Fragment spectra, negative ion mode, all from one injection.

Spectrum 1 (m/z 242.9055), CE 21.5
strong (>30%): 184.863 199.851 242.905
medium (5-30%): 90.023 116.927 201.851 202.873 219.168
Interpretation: Reads as inorganic or metal-containing ion. Confidence 0.80. tR 18.8 min.

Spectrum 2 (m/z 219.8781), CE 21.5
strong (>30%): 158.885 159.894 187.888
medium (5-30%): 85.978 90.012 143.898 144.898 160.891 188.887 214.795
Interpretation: Reads as inorganic or metal-containing ion. Confidence 0.80. tR 18.8 min.

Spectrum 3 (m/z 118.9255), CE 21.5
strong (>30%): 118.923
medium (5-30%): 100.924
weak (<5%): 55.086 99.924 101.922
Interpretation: Reads as inorganic or metal-containing ion. Confidence 0.80. The spectrum may be mixed. tR 18.8 min.

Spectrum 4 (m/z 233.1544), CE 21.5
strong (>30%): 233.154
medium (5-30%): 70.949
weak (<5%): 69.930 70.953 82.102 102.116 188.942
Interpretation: Reads as inorganic or metal-containing ion. A better scan would help confirm this. Confidence 0.78. tR 18.8 min.

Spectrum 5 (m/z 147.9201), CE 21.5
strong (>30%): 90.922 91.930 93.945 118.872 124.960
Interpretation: Reads as inorganic or metal-containing ion. Confidence 0.65. tR 18.8 min.

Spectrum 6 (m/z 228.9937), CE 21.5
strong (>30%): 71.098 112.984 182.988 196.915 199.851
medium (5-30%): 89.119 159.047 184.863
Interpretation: Reads as inorganic or metal-containing ion. Confidence 0.80. The spectrum may be mixed. tR 18.8 min.

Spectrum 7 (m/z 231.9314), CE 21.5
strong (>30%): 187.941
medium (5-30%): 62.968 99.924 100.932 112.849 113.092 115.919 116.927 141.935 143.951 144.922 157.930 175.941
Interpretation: Reads as inorganic or metal-containing ion. Confidence 0.80. tR 18.8 min.

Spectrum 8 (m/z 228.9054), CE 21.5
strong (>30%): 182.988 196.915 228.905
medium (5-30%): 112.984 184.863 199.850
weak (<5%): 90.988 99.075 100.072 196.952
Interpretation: Reads as inorganic or metal-containing ion. Confidence 0.80. tR 18.8 min.

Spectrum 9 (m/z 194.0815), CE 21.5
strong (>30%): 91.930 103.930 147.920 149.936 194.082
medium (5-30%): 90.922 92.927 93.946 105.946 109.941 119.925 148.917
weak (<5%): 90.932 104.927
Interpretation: Reads as inorganic or metal-containing ion. Confidence 0.80. The spectrum may be mixed. tR 18.8 min.

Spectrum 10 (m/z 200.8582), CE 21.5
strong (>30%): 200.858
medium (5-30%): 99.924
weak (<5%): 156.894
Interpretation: Reads as inorganic or metal-containing ion. A better scan would help confirm this. Confidence 0.78. tR 18.8 min.

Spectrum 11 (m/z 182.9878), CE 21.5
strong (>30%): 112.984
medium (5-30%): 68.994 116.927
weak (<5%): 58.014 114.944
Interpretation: Reads as inorganic or metal-containing ion. Confidence 0.65. tR 18.8 min.

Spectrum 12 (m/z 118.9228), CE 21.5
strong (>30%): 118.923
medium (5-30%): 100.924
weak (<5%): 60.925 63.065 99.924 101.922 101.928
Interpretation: Reads as inorganic or metal-containing ion. Confidence 0.80. tR 18.8 min.

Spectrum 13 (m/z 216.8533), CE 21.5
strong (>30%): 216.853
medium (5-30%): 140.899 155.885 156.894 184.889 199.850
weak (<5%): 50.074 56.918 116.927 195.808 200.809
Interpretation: Reads as inorganic or metal-containing ion. Confidence 0.80. tR 18.9 min.

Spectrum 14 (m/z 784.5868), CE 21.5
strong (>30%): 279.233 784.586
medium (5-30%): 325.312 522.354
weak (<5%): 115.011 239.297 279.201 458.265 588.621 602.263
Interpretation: Ion C44H83NO8P-, likely [M-H]- of C44H84NO8P; structure open. Class: Glycerophospholipids. Confidence 0.99. tR 18.9 min.
Peak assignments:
  279.233 = C18H31O2-
  325.312 = C21H41O2-
  784.586 = precursor

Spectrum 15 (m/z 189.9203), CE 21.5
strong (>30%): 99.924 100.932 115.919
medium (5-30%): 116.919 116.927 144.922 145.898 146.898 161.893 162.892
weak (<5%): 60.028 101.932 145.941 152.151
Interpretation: Reads as inorganic or metal-containing ion. Confidence 0.80. tR 18.9 min.

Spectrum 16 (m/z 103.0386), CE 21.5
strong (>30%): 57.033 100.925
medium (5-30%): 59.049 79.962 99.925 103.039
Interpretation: Losses from the precursor: CH2O2 to 57.033. The spectrum may be mixed. tR 18.9 min.

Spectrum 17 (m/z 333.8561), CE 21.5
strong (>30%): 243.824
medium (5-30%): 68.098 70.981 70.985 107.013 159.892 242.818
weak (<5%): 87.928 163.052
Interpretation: Reads as inorganic or metal-containing ion. Confidence 0.80. tR 18.9 min.

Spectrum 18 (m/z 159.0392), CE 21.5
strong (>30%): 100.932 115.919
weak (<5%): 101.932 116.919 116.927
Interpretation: Reads as inorganic or metal-containing ion. Confidence 0.80. The spectrum may be mixed. tR 18.9 min.

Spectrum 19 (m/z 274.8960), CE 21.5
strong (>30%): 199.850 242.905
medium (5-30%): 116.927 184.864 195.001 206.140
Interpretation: Reads as inorganic or metal-containing ion. Confidence 0.80. tR 18.9 min.

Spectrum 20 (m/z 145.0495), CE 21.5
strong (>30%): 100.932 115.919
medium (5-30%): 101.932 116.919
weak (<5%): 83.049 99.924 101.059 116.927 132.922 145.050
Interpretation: Reads as inorganic or metal-containing ion. Confidence 0.80. The spectrum may be mixed. tR 18.9 min.

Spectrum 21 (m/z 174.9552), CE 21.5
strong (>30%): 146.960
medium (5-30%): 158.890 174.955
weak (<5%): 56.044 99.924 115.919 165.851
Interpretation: Reads as inorganic or metal-containing ion. A better scan would help confirm this. Confidence 0.78. tR 18.9 min.

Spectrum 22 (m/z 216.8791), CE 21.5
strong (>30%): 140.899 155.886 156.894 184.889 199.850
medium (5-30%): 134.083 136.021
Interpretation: Reads as inorganic or metal-containing ion. Confidence 0.80. tR 18.9 min.

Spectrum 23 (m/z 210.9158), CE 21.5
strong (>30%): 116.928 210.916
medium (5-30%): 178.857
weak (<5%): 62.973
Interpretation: Reads as inorganic or metal-containing ion. A better scan would help confirm this. Confidence 0.78. tR 18.9 min.

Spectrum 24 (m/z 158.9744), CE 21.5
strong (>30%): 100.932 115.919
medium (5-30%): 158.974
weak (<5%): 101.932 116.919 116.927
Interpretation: Reads as inorganic or metal-containing ion. Confidence 0.80. tR 18.9 min.

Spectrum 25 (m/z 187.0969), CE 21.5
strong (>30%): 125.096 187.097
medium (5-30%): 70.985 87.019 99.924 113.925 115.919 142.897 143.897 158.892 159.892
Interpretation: Reads as inorganic or metal-containing ion. Confidence 0.80. tR 18.9 min.

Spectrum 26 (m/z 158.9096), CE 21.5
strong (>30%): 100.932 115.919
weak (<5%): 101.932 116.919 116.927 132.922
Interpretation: Reads as inorganic or metal-containing ion. Confidence 0.80. The spectrum may be mixed. tR 18.9 min.

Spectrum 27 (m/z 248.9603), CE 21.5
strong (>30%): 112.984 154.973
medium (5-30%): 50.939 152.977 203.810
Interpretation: Reads as inorganic or metal-containing ion. Confidence 0.80. tR 18.9 min.

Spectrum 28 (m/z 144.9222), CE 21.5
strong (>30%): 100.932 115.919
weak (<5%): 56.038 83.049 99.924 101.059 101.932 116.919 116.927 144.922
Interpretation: Reads as inorganic or metal-containing ion. Confidence 0.80. tR 18.9 min.

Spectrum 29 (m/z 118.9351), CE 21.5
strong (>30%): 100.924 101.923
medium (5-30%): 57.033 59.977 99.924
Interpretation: Reads as inorganic or metal-containing ion. A better scan would help confirm this. Confidence 0.78. The spectrum may be mixed. tR 18.9 min.

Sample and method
Organism or sample type: Solanum lycopersicum
Instrument: Thermo Q Exactive Plus Orbitrap
Preparation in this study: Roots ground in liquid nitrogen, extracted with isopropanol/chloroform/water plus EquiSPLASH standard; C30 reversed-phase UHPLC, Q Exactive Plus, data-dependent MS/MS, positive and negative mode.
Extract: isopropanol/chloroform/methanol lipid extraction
Treatment: control (no waterlogging)
Material: roots
Method: C30 reversed phase, negative mode
Strain: Moneymaker
Study: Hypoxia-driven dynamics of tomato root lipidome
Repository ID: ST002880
